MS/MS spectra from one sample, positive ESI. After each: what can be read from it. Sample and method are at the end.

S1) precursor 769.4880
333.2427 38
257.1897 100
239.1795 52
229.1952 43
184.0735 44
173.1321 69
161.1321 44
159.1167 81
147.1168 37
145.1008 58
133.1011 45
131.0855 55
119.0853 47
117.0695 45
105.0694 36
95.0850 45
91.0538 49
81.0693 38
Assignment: By mass alone: 173.1321 C13H17+, 161.1321 C12H17+, 159.1167 C12H15+, 147.1168 C11H15+, 145.1008 C11H13+, 133.1011 C10H13+, 131.0855 C10H11+, 119.0853 C9H11+, 117.0695 C9H9+, 105.0694 C8H9+, 95.0850 C7H11+, 91.0538 C7H7+, 81.0693 C6H9+. Possible markers: 91.0538 (benzyl or tropylium). Formula: undetermined. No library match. Retention time: 16.3 min.

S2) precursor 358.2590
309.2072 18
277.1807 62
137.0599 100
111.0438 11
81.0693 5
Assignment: Tentative composition C19H36NO5+. Retention time: 13.8 min.
Fragment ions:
81.0693 C6H9+
111.0438 C6H7O2+
137.0599 C8H9O2+
277.1807 C17H25O3+ loss of C2H11NO2
309.2072 C18H29O4+ loss of CH7NO

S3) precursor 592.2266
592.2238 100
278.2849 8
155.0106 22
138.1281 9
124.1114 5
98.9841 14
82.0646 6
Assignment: By mass alone: 138.1281 C9H16N+, 124.1114 C8H14N+, 82.0646 C5H8N+. Formula: undetermined. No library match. Retention time: 15.2 min.

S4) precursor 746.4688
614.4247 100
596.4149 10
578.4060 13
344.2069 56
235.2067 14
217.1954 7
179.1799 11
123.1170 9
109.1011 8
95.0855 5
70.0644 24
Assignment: Neutral losses: C5H8O4 to 614.4247. By mass alone: 123.1170 C9H15+, 109.1011 C8H13+, 95.0855 C7H11+, 70.0644 C4H8N+. Possible markers: 70.0644 (proline immonium). Formula candidates: C38H68NO13+, score 0.43. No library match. Retention time: 13.7 min.

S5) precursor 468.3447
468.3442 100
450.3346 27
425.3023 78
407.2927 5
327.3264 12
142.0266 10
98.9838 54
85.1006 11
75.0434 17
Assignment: A weak lead: LPE O-18:0, C23H50NO6P, [M+H]+. Retention time: 14.1 min.
Fragment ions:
75.0434 C3H7O2+
85.1006 C6H13+
98.9838 H4O4P+
142.0266 C2H9NO4P+
327.3264 C21H43O2+ loss of C2H8NO4P
407.2927 C21H44O5P+ loss of C2H7NO
425.3023 C21H46O6P+ loss of C2H5N
450.3346 C23H49NO5P+ loss of H2O
468.3442 C23H51NO6P+ precursor

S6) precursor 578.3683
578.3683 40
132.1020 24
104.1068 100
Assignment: Tentative composition C32H52NO8+. Retention time: 11.1 min.
Fragment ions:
104.1068 C5H14NO+
132.1020 C6H14NO2+
578.3683 C32H52NO8+ precursor

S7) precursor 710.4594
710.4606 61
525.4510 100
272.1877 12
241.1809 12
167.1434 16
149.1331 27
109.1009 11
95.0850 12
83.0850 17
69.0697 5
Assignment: Tentative composition C35H69NO11P+. Retention time: 16.0 min.
Fragment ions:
69.0697 C5H9+
83.0850 C6H11+
95.0850 C7H11+
109.1009 C8H13+
149.1331 C11H17+
167.1434 C11H19O+
241.1809 C14H25O3+
525.4510 C32H61O5+ loss of C3H8NO6P
710.4606 C35H69NO11P+ precursor

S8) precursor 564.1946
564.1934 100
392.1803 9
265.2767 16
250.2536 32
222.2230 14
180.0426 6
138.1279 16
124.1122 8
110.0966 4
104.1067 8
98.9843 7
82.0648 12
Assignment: By mass alone: 138.1279 C9H16N+, 124.1122 C8H14N+, 110.0966 C7H12N+, 104.1067 C5H14NO+, 82.0648 C5H8N+. Possible markers: 104.1067 (choline). Formula: undetermined. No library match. Retention time: 13.5 min.

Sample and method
Organism or sample type: Montastraea cavernosa
Mass spectrometer: impact II
Preparation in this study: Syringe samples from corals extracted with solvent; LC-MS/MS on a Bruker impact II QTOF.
Material: coral syringe sample
Dataset: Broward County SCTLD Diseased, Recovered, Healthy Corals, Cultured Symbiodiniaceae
Tags: Stony Coral Tissue Loss Disease, Montastraea cavernosa, Cultured Symbiodiniaceae, Field Corals, Corals, Broward County
